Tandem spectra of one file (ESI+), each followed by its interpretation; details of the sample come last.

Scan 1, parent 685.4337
282.2825 1
361.2443 1
423.2053 6 C24H33NaO3P+
424.1979 2
497.2777 1 C28H43NaO4P+ (C14H20 lost)
573.3054 4
629.3719 17 C38H55NaO4P+ (C4H8 lost)
630.3817 8 C38H56NaO4P+•
631.3738 1
685.4355 100 C42H63NaO4P+ (precursor)
Call: Likely Tris(2,4-di-tert-butylphenyl)phosphate, CC(C)(C)c1ccc(OP(=O)(Oc2ccc(C(C)(C)C)cc2C(C)(C)C)Oc2ccc(C(C)(C)C)cc2C(C)(C)C)c(C(C)(C)C)c1 (C42H63O4P, [M+Na]+). This ion alone may not settle the call. Confidence 0.70. tR 588 s.

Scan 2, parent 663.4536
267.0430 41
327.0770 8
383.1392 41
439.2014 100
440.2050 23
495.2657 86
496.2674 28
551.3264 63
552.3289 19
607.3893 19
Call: Ion formula C42H64O4P+; adduct and structure open. This scan alone may not settle the call. tR 589 s.

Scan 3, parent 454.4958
282.3199 12
296.3309 2
300.3263 100 C19H42NO+ (C11H22 lost)
301.3297 20
302.3134 3
328.3586 3
338.3752 9
356.3886 4
400.4017 3
452.5194 37
Call: Ion formula probably C30H64NO+. Confidence 0.81. tR 591 s.

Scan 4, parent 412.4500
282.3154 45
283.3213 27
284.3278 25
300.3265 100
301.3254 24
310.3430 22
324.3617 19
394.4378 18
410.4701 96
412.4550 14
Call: Ion formula probably C27H58NO+. This scan alone may not settle the call. tR 600 s.

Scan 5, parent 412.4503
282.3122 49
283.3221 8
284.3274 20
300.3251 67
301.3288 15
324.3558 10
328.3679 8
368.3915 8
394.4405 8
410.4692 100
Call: Ion formula probably C27H58NO+. This scan alone may not settle the call. Some main peaks are unassigned, so the spectrum may be mixed. tR 600 s.

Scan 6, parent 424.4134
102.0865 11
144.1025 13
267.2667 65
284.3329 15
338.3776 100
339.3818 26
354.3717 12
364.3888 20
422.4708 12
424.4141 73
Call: Ion formula probably C27H54NO2+. tR 601 s.

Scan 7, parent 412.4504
282.3177 68 C19H40N+ (C8H18O lost)
283.3166 21
284.3318 21 C19H42N+ (C8H16O lost)
300.3268 78 C19H42NO+ (C8H16 lost)
310.3470 18 C21H44N+ (C6H14O lost)
312.3627 12 C21H46N+ (C6H12O lost)
328.3605 12 C21H46NO+ (C6H12 lost)
394.4408 16 C27H56N+ (H2O lost)
410.4708 100
412.4518 15 C27H58NO+ (precursor)
Call: Ion formula probably C27H58NO+. Confidence 0.74. tR 602 s.

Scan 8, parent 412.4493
268.3011 13 C18H38N+ (C9H20O lost)
282.3146 100 C19H40N+ (C8H18O lost)
283.3192 21
284.3309 52 C19H42N+ (C8H16O lost)
300.3267 83 C19H42NO+ (C8H16 lost)
301.3301 19
310.3457 39
312.3668 13
410.4685 66
412.4479 17 C27H58NO+ (precursor)
Call: Ion formula probably C27H58NO+. This scan alone may not settle the call. Confidence 0.74. tR 603 s.

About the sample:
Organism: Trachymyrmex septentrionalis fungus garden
Acquired on: maXis
Material: fungus garden
Extract: dichloromethane:methanol 2:1
Method: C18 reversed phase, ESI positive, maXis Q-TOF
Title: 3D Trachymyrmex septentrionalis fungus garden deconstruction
